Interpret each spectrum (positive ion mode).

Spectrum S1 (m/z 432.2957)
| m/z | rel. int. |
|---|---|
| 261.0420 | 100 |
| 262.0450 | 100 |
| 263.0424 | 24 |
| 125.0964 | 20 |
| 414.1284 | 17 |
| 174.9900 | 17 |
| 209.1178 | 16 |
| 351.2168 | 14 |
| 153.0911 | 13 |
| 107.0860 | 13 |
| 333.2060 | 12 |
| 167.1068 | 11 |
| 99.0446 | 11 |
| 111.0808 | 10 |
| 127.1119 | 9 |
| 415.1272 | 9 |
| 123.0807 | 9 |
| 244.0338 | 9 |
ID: Small ions: 127.1119 C8H15O+, 125.0964 C8H13O+, 123.0807 C8H11O+, 111.0808 C7H11O+, 107.0860 C8H11+, 99.0446 C5H7O2+. RT 3.0 min.

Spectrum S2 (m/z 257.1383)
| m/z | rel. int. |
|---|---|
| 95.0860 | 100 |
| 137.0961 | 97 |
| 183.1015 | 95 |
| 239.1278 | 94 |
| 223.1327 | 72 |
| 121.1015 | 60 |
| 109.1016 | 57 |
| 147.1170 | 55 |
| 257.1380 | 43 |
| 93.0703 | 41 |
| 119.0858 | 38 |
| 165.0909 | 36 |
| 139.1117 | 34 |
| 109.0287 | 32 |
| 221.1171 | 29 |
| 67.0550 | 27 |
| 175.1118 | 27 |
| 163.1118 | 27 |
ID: C13H21O5+; most likely C13H20O5 as [M+H]+. No structure assigned. Confidence 0.72. RT 3.1 min.
Fragment ions: m/z 257.1380 C13H21O5+ (precursor); m/z 239.1278 C13H19O4+ (loss of H2O); m/z 221.1171 C13H17O3+ (loss of 2 H2O); m/z 183.1015 C10H15O3+ (loss of C3H6O2); m/z 175.1118 C12H15O+ (loss of CH6O4); m/z 165.0909 C10H13O2+ (loss of C3H8O3); m/z 163.1118 C11H15O+ (loss of C2H6O4); m/z 147.1170 C11H15+ (loss of C2H6O5); m/z 139.1117 C9H15O+ (loss of C4H6O4); m/z 137.0961 C9H13O+ (loss of C4H8O4); m/z 121.1015 C9H13+ (loss of C4H8O5); m/z 119.0858 C9H11+ (loss of C4H10O5); m/z 109.1016 C8H13+ (loss of C5H8O5); m/z 109.0287 C6H5O2+ (loss of C7H16O3); m/z 95.0860 C7H11+ (loss of C6H10O5); m/z 93.0703 C7H9+ (loss of C6H12O5); m/z 67.0550 C5H7+ (loss of C8H14O5)

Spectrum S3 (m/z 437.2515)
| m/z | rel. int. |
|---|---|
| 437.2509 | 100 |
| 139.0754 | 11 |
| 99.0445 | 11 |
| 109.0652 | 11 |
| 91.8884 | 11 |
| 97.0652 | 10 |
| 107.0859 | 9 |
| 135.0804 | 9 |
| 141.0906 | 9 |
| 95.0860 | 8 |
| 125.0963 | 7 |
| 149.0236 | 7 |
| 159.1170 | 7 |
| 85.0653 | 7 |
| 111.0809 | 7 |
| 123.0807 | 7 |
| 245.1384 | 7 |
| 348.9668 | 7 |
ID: Best ion formula, uncertain: C22H38NaO7+. This spectrum alone may not be enough to confirm it. Confidence 0.54. RT 3.4 min.
Fragment ions: m/z 437.2509 C22H38NaO7+ (precursor); m/z 245.1384 C12H21O5+ (loss of C10H17NaO2); m/z 159.1170 C12H15+; m/z 149.0236 C8H5O3+; m/z 141.0906 C8H13O2+; m/z 139.0754 C8H11O2+; m/z 135.0804 C9H11O+; m/z 125.0963 C8H13O+; m/z 123.0807 C8H11O+; m/z 111.0809 C7H11O+; m/z 109.0652 C7H9O+; m/z 107.0859 C8H11+; m/z 99.0445 C5H7O2+; m/z 97.0652 C6H9O+; m/z 95.0860 C7H11+; m/z 85.0653 C5H9O+

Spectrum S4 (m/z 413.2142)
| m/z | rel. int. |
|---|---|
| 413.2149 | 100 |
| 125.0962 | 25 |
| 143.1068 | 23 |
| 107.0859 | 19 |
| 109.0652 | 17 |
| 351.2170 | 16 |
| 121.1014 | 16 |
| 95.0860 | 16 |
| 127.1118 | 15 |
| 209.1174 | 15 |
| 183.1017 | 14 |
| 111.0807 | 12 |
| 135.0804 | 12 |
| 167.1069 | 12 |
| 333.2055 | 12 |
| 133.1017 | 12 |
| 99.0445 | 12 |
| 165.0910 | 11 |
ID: Best ion formula, uncertain: C19H34NaO8+. Another ion of the same compound would help confirm this. Confidence 0.51. RT 3.7 min.
Fragment ions: m/z 413.2149 C19H34NaO8+ (precursor); m/z 333.2055 C18H30NaO4+ (loss of CH4O4); m/z 209.1174 C12H17O3+; m/z 183.1017 C10H15O3+; m/z 167.1069 C10H15O2+; m/z 165.0910 C10H13O2+; m/z 143.1068 C8H15O2+; m/z 135.0804 C9H11O+; m/z 133.1017 C10H13+; m/z 127.1118 C8H15O+; m/z 125.0962 C8H13O+; m/z 121.1014 C9H13+; m/z 111.0807 C7H11O+; m/z 109.0652 C7H9O+; m/z 107.0859 C8H11+; m/z 99.0445 C5H7O2+; m/z 95.0860 C7H11+

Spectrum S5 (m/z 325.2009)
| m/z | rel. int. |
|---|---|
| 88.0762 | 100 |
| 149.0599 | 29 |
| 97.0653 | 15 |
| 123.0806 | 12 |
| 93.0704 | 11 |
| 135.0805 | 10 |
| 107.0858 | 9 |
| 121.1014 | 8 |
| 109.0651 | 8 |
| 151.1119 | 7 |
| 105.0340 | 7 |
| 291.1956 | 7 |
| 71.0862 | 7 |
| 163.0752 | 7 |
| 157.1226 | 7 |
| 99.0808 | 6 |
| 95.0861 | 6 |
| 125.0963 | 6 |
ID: Best ion formula, uncertain: C18H29O5+. This scan alone may not settle the call. Some main peaks are unassigned, so the spectrum may be mixed. RT 3.9 min.

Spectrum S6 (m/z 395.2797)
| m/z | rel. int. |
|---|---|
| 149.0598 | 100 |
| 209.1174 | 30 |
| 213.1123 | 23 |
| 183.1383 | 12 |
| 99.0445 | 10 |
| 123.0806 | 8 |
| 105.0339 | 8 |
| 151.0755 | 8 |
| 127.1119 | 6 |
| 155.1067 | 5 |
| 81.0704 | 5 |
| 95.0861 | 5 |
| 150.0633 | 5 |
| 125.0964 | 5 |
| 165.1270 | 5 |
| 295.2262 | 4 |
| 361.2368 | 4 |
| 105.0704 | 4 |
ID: Best ion formula, uncertain: C23H39O5+. This scan alone may not settle the call. Confidence 0.85. RT 4.3 min.
Fragment ions: m/z 213.1123 C11H17O4+ (loss of C12H22O); m/z 209.1174 C12H17O3+ (loss of C11H22O2); m/z 183.1383 C11H19O2+; m/z 165.1270 C11H17O+; m/z 155.1067 C9H15O2+; m/z 151.0755 C9H11O2+; m/z 149.0598 C9H9O2+; m/z 127.1119 C8H15O+; m/z 125.0964 C8H13O+; m/z 123.0806 C8H11O+; m/z 105.0339 C7H5O+; m/z 99.0445 C5H7O2+; m/z 95.0861 C7H11+; m/z 81.0704 C6H9+

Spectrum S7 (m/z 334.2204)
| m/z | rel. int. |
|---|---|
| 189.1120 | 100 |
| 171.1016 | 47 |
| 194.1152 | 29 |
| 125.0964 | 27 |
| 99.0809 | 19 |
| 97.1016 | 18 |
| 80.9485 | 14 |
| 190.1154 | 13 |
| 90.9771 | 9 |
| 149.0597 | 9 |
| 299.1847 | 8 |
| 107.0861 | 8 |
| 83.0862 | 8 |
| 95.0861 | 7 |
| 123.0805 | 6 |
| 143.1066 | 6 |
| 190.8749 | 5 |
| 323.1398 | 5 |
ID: Small ions: 143.1066 C8H15O2+, 125.0964 C8H13O+, 123.0805 C8H11O+, 107.0861 C8H11+, 99.0809 C6H11O+, 97.1016 C7H13+, 95.0861 C7H11+, 83.0862 C6H11+. RT 4.6 min.

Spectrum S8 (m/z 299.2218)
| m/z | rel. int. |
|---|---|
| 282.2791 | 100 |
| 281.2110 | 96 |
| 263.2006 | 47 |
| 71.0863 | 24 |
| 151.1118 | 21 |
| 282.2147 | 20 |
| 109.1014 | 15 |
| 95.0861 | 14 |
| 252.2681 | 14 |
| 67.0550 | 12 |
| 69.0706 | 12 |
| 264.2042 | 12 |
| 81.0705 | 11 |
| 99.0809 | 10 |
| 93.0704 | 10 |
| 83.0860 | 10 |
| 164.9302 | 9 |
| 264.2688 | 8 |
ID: C17H31O4+; most likely C17H30O4 as [M+H]+. No structure assigned. Confidence 0.94. RT 4.9 min.
Fragment ions: m/z 281.2110 C17H29O3+ (loss of H2O); m/z 263.2006 C17H27O2+ (loss of 2 H2O); m/z 151.1118 C10H15O+ (loss of C7H16O3); m/z 109.1014 C8H13+ (loss of C9H18O4); m/z 99.0809 C6H11O+; m/z 95.0861 C7H11+; m/z 93.0704 C7H9+; m/z 83.0860 C6H11+; m/z 81.0705 C6H9+; m/z 71.0863 C5H11+; m/z 69.0706 C5H9+; m/z 67.0550 C5H7+

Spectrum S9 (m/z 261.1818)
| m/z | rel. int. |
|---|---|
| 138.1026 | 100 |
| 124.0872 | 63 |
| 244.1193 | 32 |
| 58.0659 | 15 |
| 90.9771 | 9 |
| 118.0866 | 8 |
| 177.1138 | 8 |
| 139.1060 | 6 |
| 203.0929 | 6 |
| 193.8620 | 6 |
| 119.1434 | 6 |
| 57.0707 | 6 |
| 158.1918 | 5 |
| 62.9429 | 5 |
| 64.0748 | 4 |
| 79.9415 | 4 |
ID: Small ions: 138.1026 C7H12N3+, 124.0872 C6H10N3+, 118.0866 C5H12NO2+. RT 8.3 min.

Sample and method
Organism: Homo sapiens
MS platform: Q Exactive
Study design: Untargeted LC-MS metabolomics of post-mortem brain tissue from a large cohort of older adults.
Run details: material: brain tissue
Title: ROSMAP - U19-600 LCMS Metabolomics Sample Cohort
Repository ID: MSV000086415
